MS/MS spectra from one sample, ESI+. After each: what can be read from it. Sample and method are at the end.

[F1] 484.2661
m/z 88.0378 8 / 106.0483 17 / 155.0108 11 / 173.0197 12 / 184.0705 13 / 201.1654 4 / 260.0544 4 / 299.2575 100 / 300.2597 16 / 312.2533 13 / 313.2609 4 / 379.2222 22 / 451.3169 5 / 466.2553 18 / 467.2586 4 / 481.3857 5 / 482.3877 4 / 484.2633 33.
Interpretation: Tentatively the lipid LPS 15:0 (C21H42NO9P, [M+H]+). Retention 7.1 min.
Fragment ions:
- 88.0378 C3H6NO2+
- 106.0483 C3H8NO3+
- 173.0197 C3H10O6P+
- 184.0705 C5H15NO4P+
- 299.2575 C18H35O3+
- 312.2533 C18H34NO3+
- 379.2222 C18H36O6P+
- 466.2553 C21H41NO8P+ (loss of H2O)
- 484.2633 C21H43NO9P+ (precursor)

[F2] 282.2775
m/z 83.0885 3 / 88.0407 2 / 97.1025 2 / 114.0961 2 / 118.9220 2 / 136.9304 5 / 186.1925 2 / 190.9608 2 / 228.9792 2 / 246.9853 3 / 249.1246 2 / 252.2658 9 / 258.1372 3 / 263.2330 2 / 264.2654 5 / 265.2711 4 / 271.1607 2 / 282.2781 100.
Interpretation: Ion formula probably C18H36NO+. Retention 7.1 min.

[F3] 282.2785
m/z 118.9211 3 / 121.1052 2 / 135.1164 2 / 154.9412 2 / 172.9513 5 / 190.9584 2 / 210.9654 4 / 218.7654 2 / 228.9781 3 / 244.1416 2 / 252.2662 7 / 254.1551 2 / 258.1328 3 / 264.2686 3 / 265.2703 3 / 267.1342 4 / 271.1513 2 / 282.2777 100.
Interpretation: Ion formula probably C18H36NO+. Retention 7.0 min.

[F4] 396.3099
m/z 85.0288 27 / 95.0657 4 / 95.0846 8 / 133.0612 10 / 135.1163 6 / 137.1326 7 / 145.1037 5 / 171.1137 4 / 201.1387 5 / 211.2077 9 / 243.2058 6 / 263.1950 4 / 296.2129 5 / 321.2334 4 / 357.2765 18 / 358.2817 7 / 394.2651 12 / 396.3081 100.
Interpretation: Ion formula probably C23H42NO4+. Retention 7.0 min.

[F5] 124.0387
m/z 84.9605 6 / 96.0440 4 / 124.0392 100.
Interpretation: Likely formula C6H5NO2 ([M+H]+, ion C6H6NO2+). Retention 7.0 min.

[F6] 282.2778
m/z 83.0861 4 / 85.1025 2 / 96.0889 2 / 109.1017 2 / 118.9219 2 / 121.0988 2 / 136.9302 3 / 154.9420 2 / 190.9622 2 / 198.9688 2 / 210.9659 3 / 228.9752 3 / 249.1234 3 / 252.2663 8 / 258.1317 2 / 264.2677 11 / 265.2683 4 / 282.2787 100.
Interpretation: Ion formula C18H36NO+; adduct and structure open. Retention 7.1 min.

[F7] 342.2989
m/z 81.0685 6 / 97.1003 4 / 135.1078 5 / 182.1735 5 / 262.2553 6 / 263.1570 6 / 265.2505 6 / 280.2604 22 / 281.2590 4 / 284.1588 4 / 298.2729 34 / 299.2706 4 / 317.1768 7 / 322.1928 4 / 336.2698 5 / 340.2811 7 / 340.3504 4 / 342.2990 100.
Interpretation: Ion formula probably C20H40NO3+. Retention 7.0 min.
Fragment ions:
- 81.0685 C6H9+
- 97.1003 C7H13+
- 265.2505 C18H33O+ (loss of C2H7NO2)
- 280.2604 C18H34NO+ (loss of C2H6O2)
- 298.2729 C18H36NO2+ (loss of C2H4O)
- 342.2990 C20H40NO3+ (precursor)

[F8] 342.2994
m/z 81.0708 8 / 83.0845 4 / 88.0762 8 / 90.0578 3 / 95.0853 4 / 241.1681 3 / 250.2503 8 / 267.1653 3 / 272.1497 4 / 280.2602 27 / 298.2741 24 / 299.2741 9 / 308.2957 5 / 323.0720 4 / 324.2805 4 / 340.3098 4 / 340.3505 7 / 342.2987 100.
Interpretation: Ion formula probably C20H40NO3+. Retention 7.0 min.
Fragment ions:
- 81.0708 C6H9+
- 83.0845 C6H11+
- 88.0762 C4H10NO+
- 95.0853 C7H11+
- 250.2503 C17H32N+ (loss of C3H8O3)
- 280.2602 C18H34NO+ (loss of C2H6O2)
- 298.2741 C18H36NO2+ (loss of C2H4O)
- 342.2987 C20H40NO3+ (precursor)

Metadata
Species: Mus musculus
MS platform: maXis
Study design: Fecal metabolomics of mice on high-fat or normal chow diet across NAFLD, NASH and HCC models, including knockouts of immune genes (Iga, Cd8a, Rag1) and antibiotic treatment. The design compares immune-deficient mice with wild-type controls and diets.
Genotype: Iga knockout
Extract: ethanol-water (9:1)
Time: 2 months
Method: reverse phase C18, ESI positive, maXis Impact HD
Antibiotics: none
Health: no IgA
Treatment: normal chow diet
Material: feces
Strain: C57Bl/6
Dataset: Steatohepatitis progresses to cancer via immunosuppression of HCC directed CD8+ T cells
